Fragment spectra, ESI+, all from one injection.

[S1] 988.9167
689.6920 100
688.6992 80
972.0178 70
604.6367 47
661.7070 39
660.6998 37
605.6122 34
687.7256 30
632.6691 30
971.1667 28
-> Best ion formula, uncertain: C63H120NO6+. What was isolated is the M+2 isotope of that ion. tR 30.4 min.

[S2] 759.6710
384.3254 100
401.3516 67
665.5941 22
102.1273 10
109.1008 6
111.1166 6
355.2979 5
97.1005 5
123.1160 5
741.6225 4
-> Small ions: 111.1166 C8H15+, 109.1008 C8H13+, 102.1273 C6H16N+. Candidate ion formulas, none certain: C44H92N2O5P+, score 0.19; C51H87N2O2+, score 0.12. tR 30.4 min.

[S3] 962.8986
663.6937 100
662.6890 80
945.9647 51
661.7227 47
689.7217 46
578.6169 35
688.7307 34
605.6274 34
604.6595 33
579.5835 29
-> Best ion formula, uncertain: C61H118NO6+. What was isolated is the M+2 isotope of that ion. tR 30.4 min.

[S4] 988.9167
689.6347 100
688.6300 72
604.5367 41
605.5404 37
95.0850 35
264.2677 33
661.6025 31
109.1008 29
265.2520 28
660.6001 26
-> Composition C63H120NO6+; not identified further. What was isolated is the M+2 isotope of that ion. tR 30.4 min.

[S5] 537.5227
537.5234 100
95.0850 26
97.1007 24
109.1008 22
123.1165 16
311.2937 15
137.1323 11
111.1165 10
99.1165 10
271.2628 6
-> Small ions: 109.1008 C8H13+, 97.1007 C7H13+, 95.0850 C7H11+. Candidate ion formulas, none certain: C35H69O3+, score 0.83. Top candidate: [M+H]+ of C35H68O3. tR 30.5 min.

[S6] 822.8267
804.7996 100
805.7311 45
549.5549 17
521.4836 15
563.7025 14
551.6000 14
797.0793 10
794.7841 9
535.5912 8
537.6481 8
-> Best ion formula, uncertain: C53H108NO4+. This scan alone may not settle the call. tR 30.5 min.

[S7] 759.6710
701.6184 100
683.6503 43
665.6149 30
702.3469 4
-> Candidate ion formulas, none certain: C44H92N2O5P+, score 0.16. tR 30.4 min.

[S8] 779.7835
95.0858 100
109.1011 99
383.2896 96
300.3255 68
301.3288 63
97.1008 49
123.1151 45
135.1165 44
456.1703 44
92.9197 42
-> Best ion formula, uncertain: C51H103O4+. This scan alone may not settle the call. tR 30.4 min.

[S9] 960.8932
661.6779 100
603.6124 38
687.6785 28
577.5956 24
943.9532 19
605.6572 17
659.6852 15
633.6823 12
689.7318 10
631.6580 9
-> Best ion formula, uncertain: C61H118NO6+. tR 30.4 min.

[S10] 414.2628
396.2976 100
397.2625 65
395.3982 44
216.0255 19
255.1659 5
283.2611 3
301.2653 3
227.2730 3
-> Composition C25H36NO4+; not identified further. This scan alone may not settle the call. Some main peaks are unassigned, so the spectrum may be mixed. tR 30.4 min.

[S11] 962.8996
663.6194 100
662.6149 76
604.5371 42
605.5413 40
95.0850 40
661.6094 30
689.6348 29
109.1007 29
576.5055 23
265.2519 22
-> Best ion formula, uncertain: C61H118NO6+. What was isolated is the M+2 isotope of that ion. tR 30.6 min.

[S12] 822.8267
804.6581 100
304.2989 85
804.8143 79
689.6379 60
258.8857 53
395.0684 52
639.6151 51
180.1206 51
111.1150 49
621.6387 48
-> Neutral losses: H2O to 804.8143. Best ion formula, uncertain: C53H108NO4+. This scan alone may not settle the call. tR 30.5 min.

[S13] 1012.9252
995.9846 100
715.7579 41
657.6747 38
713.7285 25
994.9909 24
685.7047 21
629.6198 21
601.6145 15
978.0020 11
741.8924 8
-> Best ion formula, uncertain: C65H122NO6+. tR 30.5 min.

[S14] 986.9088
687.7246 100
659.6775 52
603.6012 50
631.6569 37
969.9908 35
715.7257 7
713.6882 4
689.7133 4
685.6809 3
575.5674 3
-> Best ion formula, uncertain: C63H120NO6+. tR 30.4 min.

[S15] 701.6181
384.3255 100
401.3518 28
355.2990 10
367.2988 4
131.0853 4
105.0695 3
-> [M+H]+ of C44H80N2O4; a weak lead is CCCCCCC(O)CCCCCCCCCCC(=O)NCc1cccc(CNC(=O)CCCCCCCCCCC(O)CCCCCC)c1 or something close to it. Likely class: Fatty Acyls. Estimated probability 0.53. tR 30.5 min.
Structure candidates for C44H80N2O4 [M+H]+, most likely first: CCCCCCC(O)CCCCCCCCCCC(=O)NCc1cccc(CNC(=O)CCCCCCCCCCC(O)CCCCCC)c1: 53% | something else: 47%

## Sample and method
Source given for the study: soil microbial community
Acquired on: LTQ Orbitrap Velos Pro
Sample: time: 10 min after wet-up; method: LC-MS/MS positive mode, reversed-phase lipidomics; treatment: rewetting with water to 19% gravimetric water; material: arid grassland soil
Dataset: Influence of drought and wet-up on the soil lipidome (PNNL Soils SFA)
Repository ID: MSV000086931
